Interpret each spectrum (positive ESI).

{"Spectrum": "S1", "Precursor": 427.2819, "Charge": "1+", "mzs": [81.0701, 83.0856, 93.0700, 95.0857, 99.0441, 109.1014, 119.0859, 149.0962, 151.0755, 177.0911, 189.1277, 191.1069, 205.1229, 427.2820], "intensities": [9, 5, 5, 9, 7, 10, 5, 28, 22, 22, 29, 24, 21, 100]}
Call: Ion formula probably C20H44O7P+. This ion alone may not settle the call. Observed at 5.4 min.
Peaks: m/z 427.2820 precursor; m/z 205.1229 C13H17O2+; m/z 191.1069 C12H15O2+; m/z 189.1277 C13H17O+; m/z 177.0911 C11H13O2+; m/z 151.0755 C9H11O2+; m/z 149.0962 C10H13O+; m/z 119.0859 C9H11+; m/z 109.1014 C8H13+; m/z 99.0441 C5H7O2+; m/z 95.0857 C7H11+; m/z 93.0700 C7H9+; m/z 83.0856 C6H11+; m/z 81.0701 C6H9+

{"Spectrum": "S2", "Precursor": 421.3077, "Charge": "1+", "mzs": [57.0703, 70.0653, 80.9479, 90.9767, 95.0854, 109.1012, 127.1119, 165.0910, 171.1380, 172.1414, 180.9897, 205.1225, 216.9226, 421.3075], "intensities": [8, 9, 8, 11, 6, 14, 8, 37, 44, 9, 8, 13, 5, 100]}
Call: Fragments with one fitting formula: 171.1380 C10H19O2+, 127.1119 C8H15O+, 109.1012 C8H13+, 95.0854 C7H11+, 70.0653 C4H8N+, 57.0703 C4H9+. No confident formula. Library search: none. Observed at 6.7 min.

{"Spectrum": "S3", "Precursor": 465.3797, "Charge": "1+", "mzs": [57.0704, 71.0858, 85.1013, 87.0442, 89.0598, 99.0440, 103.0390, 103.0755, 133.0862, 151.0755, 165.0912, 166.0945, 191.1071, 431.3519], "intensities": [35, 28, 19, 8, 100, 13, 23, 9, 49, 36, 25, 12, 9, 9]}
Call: Likely formula C25H52O7 ([M+H]+, ion C25H53O7+). Likely class: Organooxygen compounds. Observed at 6.3 min.
Peaks: m/z 191.1071 C12H15O2+; m/z 165.0912 C10H13O2+; m/z 151.0755 C9H11O2+; m/z 103.0755 C5H11O2+; m/z 103.0390 C4H7O3+; m/z 99.0440 C5H7O2+; m/z 87.0442 C4H7O2+; m/z 85.1013 C6H13+; m/z 71.0858 C5H11+; m/z 57.0704 C4H9+
Candidates for C25H52O7 [M+H]+, with the chance of each: 30% CCCCCCCCCCCCCOCCOCCOCCOCCOCCOCCO; 12% CC(C)CCCCCCCCCCOCCOCCOCCOCCOCCOCCO; 58% none of these

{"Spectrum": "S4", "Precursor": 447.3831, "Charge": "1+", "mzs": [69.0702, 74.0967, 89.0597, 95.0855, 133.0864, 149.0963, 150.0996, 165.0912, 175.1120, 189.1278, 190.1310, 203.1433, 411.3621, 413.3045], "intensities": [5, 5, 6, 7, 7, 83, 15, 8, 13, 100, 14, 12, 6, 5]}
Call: Likely formula C29H50O3 ([M+H]+, ion C29H51O3+). Likely class: Prenol lipids. Observed at 5.3 min.
Peaks: m/z 411.3621 C29H47O+ (loss of 2 H2O); m/z 203.1433 C14H19O+; m/z 189.1278 C13H17O+; m/z 175.1120 C12H15O+; m/z 165.0912 C10H13O2+; m/z 149.0963 C10H13O+; m/z 95.0855 C7H11+; m/z 69.0702 C5H9+
Candidates for C29H50O3 [M+H]+, with the chance of each: 30% Tocopherylquinone, CC1=C(C)C(=O)C(CCC(C)(O)CCCC(C)CCCC(C)CCCC(C)C)=C(C)C1=O; 8% Cc1c(C)c2c(c(C)c1O)CCC(C)(CCCC(C)CCCC(C)CCCC(C)(C)O)O2; 3% Cc1c(C)c2c(c(C)c1O)CCC(C)(CCCC(C)CCCC(C)CCC(O)C(C)C)O2; 3% Cc1cc(C)c2c(c1C)OC(C)(CCCC(C)CCCC(C)(O)CCCC(C)(C)O)CC2 (in silico); 56% none of these

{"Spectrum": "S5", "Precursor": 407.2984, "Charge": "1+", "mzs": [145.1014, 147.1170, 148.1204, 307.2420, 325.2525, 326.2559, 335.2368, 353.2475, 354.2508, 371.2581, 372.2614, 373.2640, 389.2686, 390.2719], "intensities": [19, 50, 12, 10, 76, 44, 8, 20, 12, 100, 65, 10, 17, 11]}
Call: [M+NH4]+ of C24H36O4; best candidate, uncertain: 3,12-Diketocholanic acid, CC(CCC(=O)O)C1CCC2C3CCC4CC(=O)CCC4(C)C3CC(=O)C12C. What was isolated is the M+1 isotope of that ion. Observed at 4.8 min.

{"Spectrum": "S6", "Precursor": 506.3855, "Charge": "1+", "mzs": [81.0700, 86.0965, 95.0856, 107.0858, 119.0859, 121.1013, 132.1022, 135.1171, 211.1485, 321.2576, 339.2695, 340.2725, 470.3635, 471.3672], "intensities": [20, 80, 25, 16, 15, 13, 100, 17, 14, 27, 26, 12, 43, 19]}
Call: Tentatively leucinodeoxycholic acid, CC(C)CC(NC(=O)CCC(C)C1CCC2C3CCC4CC(O)CCC4(C)C3CC(O)C12C)C(=O)O or a related isomer (C30H51NO5, [M+H]+). Observed at 5.1 min.
Peaks: m/z 470.3635 C30H48NO3+ (loss of 2 H2O); m/z 211.1485 C16H19+; m/z 135.1171 C10H15+; m/z 132.1022 C6H14NO2+; m/z 121.1013 C9H13+; m/z 119.0859 C9H11+; m/z 107.0858 C8H11+; m/z 95.0856 C7H11+; m/z 86.0965 C5H12N+; m/z 81.0700 C6H9+
Candidates for C30H51NO5 [M+H]+, with the chance of each: 70% leucinodeoxycholic acid, CC(C)CC(NC(=O)CCC(C)C1CCC2C3CCC4CC(O)CCC4(C)C3CC(O)C12C)C(=O)O; 3% Ile-DCA, CCC(C)C(NC(=O)CCC(C)C1CCC2C3CCC4CC(O)CCC4(C)C3CC(O)C12C)C(=O)O; 27% none of these

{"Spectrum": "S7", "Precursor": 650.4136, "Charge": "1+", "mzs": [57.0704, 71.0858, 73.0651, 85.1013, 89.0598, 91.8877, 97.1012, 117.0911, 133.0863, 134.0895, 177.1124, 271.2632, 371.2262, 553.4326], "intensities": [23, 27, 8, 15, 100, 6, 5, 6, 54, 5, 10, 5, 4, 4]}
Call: Likely formula C29H60O12S ([M+NH4]+, ion C29H64NO12S+). Observed at 6.2 min.
Peaks: m/z 553.4326 C29H61O9+ (loss of H3NO3S); m/z 271.2632 C17H35O2+; m/z 177.1124 C8H17O4+; m/z 133.0863 C6H13O3+; m/z 117.0911 C6H13O2+; m/z 97.1012 C7H13+; m/z 89.0598 C4H9O2+; m/z 85.1013 C6H13+; m/z 73.0651 C4H9O+; m/z 71.0858 C5H11+; m/z 57.0704 C4H9+
Candidates for C29H60O12S [M+NH4]+, with the chance of each: 48% CCCCCCCCCCCCCOCCOCCOCCOCCOCCOCCOCCOCCOS(=O)(=O)O; 52% none of these

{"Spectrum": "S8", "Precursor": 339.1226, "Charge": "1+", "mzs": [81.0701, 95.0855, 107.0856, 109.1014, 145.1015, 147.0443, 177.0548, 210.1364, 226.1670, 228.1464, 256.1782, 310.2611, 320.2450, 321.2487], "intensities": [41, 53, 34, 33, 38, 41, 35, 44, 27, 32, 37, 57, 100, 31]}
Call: Ion formula probably C20H19O5+. Observed at 4.7 min.

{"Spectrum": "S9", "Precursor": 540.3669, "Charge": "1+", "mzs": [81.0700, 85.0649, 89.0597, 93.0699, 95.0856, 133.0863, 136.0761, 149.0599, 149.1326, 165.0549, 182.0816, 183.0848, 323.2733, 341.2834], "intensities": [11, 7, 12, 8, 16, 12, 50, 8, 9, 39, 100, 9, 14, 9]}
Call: Tentatively tyrosinolithocholic acid, CC(CCC(=O)NC(Cc1ccc(O)cc1)C(=O)O)C1CCC2C3CCC4CC(O)CCC4(C)C3CCC12C or a related isomer (C33H49NO5, [M+H]+). Observed at 5.2 min.
Peaks: m/z 341.2834 C24H37O+ (loss of C9H13NO4); m/z 323.2733 C24H35+; m/z 182.0816 C9H12NO3+; m/z 165.0549 C9H9O3+; m/z 149.1326 C11H17+; m/z 149.0599 C9H9O2+; m/z 136.0761 C8H10NO+; m/z 95.0856 C7H11+; m/z 93.0699 C7H9+; m/z 85.0649 C5H9O+; m/z 81.0700 C6H9+
Candidates for C33H49NO5 [M+H]+, with the chance of each: 32% tyrosinolithocholic acid, CC(CCC(=O)NC(Cc1ccc(O)cc1)C(=O)O)C1CCC2C3CCC4CC(O)CCC4(C)C3CCC12C; 4% CC(CCC(=O)NC(Cc1ccc(O)cc1)C(=O)O)C1CCC2C3C(O)CC4CCCCC4(C)C3CCC12C (in silico); 64% none of these

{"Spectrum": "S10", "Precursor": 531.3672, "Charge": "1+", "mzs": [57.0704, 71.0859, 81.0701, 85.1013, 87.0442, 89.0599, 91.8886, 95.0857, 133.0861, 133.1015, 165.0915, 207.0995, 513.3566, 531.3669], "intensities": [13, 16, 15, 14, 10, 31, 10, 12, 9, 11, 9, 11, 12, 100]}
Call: Precursor loses H2O to 513.3566. Fragments with one fitting formula: 165.0915 C10H13O2+, 133.1015 C10H13+, 133.0861 C6H13O3+, 95.0857 C7H11+, 89.0599 C4H9O2+, 87.0442 C4H7O2+, 85.1013 C6H13+, 81.0701 C6H9+, 71.0859 C5H11+, 57.0704 C4H9+. Ranked ion formulas (unconfirmed): C30H52NaO6+, score 0.14. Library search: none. Observed at 5.8 min.

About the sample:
Species: Homo sapiens
Acquired on: Q Exactive
Study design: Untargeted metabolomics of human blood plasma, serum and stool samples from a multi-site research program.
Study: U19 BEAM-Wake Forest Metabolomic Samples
